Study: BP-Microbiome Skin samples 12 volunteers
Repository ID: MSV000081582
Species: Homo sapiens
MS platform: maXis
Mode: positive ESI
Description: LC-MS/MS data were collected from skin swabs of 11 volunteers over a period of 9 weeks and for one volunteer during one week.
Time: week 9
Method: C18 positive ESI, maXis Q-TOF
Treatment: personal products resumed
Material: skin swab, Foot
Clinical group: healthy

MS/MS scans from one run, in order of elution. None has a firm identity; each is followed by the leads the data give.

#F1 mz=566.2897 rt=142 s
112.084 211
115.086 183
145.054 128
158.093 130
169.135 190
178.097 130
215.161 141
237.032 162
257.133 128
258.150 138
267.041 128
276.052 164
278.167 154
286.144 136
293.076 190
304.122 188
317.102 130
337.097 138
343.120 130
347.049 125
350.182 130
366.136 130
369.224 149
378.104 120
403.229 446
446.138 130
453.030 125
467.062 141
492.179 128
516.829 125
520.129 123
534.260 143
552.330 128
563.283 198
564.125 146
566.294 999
Losses from the precursor: CH4O to 534.260. Small ions: 169.135 C9H17N2O+, 115.086 C5H11N2O+. No formula scored well. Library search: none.

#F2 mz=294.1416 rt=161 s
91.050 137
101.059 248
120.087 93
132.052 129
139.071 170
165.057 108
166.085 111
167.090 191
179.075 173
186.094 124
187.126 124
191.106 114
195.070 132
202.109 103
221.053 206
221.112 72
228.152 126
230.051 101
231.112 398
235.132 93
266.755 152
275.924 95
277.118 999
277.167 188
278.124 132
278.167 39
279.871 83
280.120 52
Tentative formulas, best first: C12H21N3NaO4+ (65% of fragment height). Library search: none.

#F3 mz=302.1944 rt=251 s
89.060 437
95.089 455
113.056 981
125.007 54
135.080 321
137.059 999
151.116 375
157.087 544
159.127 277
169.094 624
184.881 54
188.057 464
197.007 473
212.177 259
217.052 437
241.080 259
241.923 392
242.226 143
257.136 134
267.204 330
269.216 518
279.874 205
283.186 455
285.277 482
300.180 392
Losses from the precursor: C2H7N to 257.136. Small ions: 89.060 C4H9O2+. No formula scored well. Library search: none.

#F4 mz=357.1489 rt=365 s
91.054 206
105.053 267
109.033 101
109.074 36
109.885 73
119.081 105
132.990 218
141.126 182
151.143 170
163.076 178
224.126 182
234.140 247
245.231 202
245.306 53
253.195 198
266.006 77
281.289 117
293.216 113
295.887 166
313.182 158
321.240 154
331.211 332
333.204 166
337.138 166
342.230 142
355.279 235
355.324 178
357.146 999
Small ions: 119.081 C4H11N2O2+, 91.054 C7H7+. No formula scored well. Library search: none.

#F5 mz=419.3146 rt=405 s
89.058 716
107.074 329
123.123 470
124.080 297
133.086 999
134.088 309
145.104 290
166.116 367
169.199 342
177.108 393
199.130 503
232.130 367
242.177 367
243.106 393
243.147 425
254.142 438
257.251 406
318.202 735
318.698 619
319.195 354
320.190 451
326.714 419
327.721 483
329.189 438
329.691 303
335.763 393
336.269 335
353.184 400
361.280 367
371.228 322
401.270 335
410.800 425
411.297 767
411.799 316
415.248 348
Ion formula probably C26H43O4+. The call may need more than this one scan. Much of the strong signal is not assigned to this ion.

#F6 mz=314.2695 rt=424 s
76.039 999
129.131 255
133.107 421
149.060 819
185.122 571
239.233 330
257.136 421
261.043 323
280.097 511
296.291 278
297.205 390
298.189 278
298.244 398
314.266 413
Ion formula probably C18H36NO3+. Much of the strong signal is not assigned to this ion.

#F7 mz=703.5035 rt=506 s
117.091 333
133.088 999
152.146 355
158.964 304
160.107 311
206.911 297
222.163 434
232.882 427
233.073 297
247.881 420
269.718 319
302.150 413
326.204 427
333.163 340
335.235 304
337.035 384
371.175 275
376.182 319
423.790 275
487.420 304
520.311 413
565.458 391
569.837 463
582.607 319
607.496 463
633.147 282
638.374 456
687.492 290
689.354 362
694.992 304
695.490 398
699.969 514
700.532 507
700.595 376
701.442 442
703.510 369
Ion formula probably C36H72NaO11+. This ion alone may not settle the call. Much of the strong signal is not assigned to this ion.

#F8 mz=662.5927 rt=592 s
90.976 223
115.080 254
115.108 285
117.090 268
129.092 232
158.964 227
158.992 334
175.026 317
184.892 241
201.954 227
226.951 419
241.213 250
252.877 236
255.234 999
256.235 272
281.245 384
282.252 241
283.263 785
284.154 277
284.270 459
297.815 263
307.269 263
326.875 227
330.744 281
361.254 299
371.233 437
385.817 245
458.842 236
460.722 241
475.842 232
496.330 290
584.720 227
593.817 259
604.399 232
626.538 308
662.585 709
Tentative formulas, best first: C38H80NO7+ (50% of fragment height). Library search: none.
